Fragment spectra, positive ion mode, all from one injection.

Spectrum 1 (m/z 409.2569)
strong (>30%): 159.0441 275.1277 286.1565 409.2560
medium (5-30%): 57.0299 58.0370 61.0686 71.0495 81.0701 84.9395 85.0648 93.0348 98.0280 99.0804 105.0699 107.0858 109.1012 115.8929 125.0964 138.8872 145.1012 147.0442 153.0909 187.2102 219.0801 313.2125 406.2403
Fragments with one fitting formula: 145.1012 C11H13+, 107.0858 C8H11+, 71.0495 C4H7O+. Formula: undetermined. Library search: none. Retention 257 s.

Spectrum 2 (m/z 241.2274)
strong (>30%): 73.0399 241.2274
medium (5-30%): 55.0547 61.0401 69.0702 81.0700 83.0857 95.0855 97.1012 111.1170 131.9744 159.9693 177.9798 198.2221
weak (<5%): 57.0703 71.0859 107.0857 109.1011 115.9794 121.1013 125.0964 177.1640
Best ion formula, uncertain: C14H29N2O+. Retention 258 s.

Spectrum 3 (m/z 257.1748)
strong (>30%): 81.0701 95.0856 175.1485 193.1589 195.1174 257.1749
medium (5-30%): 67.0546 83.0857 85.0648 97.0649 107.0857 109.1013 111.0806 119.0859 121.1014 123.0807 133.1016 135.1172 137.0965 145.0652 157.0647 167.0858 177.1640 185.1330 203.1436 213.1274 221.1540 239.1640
Precursor loses H2O to 239.1640, 2 H2O to 221.1540, 3 H2O to 203.1436, CH2O2 + H2O to 193.1589. A weak lead: FA 14:2;O2, C14H24O4, [M+H]+. Retention 259 s.

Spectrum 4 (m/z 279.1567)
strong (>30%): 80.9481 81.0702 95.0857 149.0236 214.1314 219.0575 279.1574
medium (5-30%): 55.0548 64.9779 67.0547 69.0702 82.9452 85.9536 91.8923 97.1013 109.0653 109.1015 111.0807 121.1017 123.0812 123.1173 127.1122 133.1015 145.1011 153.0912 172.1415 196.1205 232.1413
The ion is C14H24NaO4+. This ion alone may not settle the call. Retention 259 s.

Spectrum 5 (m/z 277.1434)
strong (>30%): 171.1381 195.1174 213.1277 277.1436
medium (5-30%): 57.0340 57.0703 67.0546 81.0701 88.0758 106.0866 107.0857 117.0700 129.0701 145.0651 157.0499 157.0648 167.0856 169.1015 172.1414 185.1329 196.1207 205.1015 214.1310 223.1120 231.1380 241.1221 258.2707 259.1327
Precursor loses CH2O2 + H2O to 213.1277. The ion is C16H21O4+. Retention 259 s.

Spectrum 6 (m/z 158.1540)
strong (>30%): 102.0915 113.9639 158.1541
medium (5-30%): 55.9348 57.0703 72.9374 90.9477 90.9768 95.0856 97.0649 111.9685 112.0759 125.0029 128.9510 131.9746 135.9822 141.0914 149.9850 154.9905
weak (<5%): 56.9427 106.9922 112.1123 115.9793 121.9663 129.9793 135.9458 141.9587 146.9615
Precursor loses C4H8 to 102.0915. Best ion formula, uncertain: C9H20NO+. Much of the strong signal is not assigned to this ion. Retention 260 s.

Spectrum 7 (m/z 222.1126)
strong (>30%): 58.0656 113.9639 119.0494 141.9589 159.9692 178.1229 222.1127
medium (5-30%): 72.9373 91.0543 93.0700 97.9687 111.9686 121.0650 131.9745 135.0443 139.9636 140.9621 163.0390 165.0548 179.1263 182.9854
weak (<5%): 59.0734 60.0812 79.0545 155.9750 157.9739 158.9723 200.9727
Precursor loses CO2 to 178.1229, C3H9N to 163.0390, C5H7NO3 to 93.0700. Best ion formula, uncertain: C12H16NO3+. Retention 260 s.

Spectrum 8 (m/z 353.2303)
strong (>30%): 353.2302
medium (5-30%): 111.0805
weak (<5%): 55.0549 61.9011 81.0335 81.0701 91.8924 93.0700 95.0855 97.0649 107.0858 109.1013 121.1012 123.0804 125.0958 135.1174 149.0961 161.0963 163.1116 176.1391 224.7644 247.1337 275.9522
Best ion formula, uncertain: C18H34NaO5+. This ion alone may not settle the call. Retention 260 s.

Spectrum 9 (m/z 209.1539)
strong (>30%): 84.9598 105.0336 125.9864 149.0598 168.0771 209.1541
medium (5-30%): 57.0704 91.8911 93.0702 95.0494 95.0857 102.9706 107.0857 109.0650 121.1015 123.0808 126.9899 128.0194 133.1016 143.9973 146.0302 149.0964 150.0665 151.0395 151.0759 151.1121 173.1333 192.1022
Precursor loses 2 H2O to 173.1333. The ion is C13H21O2+. This scan alone may not settle the call. Much of the strong signal is not assigned to this ion. Retention 261 s.

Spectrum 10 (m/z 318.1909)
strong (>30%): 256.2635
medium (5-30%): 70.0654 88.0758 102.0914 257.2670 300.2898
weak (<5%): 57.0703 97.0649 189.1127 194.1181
Best ion formula, uncertain: C15H28NO6+. The call may need more than this one scan. Retention 262 s.

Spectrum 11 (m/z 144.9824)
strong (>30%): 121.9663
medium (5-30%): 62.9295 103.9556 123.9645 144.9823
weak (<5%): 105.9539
Reads as inorganic or metal-containing ion. Retention 262 s.

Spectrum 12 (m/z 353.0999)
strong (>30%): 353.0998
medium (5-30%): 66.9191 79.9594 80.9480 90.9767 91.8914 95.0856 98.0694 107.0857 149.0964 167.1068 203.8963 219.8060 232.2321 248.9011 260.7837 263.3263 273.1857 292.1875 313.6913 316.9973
Best ion formula, uncertain: C18H18NaO6+. This scan alone may not settle the call. Retention 263 s.

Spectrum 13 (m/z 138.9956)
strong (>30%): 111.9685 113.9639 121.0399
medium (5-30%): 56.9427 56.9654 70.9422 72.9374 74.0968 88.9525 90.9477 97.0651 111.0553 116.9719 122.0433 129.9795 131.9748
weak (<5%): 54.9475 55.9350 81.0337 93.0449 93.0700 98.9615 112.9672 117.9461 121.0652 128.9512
Reads as inorganic or metal-containing ion. Retention 263 s.

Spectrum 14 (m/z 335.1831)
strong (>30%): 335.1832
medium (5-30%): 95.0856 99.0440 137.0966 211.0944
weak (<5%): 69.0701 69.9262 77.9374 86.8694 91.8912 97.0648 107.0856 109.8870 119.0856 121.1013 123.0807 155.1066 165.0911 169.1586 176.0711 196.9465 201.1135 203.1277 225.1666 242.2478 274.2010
[M+Na]+ of C17H28O5; best candidate, uncertain: Arteether, CCOC1OC2OC3(C)CCC4C(C)CCC(C1C)C24OO3. Likely class: Prenol lipids. Retention 263 s.
Chance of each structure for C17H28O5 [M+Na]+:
  Arteether, CCOC1OC2OC3(C)CCC4C(C)CCC(C1C)C24OO3, p=57%
  other, p=43%

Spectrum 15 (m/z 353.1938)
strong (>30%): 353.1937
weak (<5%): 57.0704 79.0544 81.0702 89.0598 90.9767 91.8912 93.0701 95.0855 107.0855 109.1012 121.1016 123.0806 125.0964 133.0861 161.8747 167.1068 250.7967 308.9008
Likely formula C17H30O6 ([M+Na]+, ion C17H30NaO6+). This ion alone may not settle the call. Retention 264 s.

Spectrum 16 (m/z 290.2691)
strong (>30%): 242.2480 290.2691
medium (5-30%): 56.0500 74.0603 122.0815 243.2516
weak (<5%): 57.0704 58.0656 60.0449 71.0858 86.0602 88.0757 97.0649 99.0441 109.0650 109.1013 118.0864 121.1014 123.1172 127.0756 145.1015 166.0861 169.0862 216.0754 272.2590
Likely formula C16H35NO3 ([M+H]+, ion C16H36NO3+). Likely class: Organonitrogen compounds. Retention 264 s.
Chance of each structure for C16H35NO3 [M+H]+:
  N,N-bis(2-hydroxyethyl)dodecan-1-amine oxide, CCCCCCCCCCCC[N+]([O-])(CCO)CCO, p=49%
  other, p=51%

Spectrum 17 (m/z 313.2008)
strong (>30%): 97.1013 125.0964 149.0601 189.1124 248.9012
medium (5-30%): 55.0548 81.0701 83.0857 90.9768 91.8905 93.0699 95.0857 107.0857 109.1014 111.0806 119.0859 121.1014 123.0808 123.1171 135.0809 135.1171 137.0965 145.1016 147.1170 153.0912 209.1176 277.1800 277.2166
Precursor loses 2 H2O to 277.1800. Best ion formula, uncertain: C17H29O5+. Retention 265 s.

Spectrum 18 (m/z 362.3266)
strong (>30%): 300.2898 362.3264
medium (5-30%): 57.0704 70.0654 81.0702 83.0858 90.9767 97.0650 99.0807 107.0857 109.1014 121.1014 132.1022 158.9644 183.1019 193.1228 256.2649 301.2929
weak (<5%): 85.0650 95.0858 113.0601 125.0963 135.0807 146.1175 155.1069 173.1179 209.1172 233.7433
Best ion formula, uncertain: C20H44NO4+. Retention 265 s.
Chance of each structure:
  2-[hexadecyl(2-hydroxyethoxy)amino]oxyethanol, CCCCCCCCCCCCCCCCN(OCCO)OCCO as [M+H]+, p=18%
  Solutol HS 15, CCCCCCC(O)CCCCCCCCCCC(=O)OCCO as [M+NH4]+, p=5%
  8,10-dimethoxyoctadecanoic acid, CCCCCCCCC(CC(CCCCCCC(=O)O)OC)OC as [M+NH4]+, p=4%
  other, p=73%

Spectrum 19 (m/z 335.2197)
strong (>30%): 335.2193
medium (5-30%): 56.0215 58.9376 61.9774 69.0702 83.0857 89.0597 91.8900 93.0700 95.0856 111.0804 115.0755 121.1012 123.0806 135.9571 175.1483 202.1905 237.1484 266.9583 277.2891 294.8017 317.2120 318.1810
The ion is C18H32NaO4+. This ion alone may not settle the call. Retention 266 s.

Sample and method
Organism: Homo sapiens
MS platform: Q Exactive
Study design: Untargeted LC-MS metabolomics of human stool samples from an Alzheimer's disease research center cohort.
Material: stool
Dataset: U19 Stanford ADRC Samples
Keywords: metabolomics, stool samples
MassIVE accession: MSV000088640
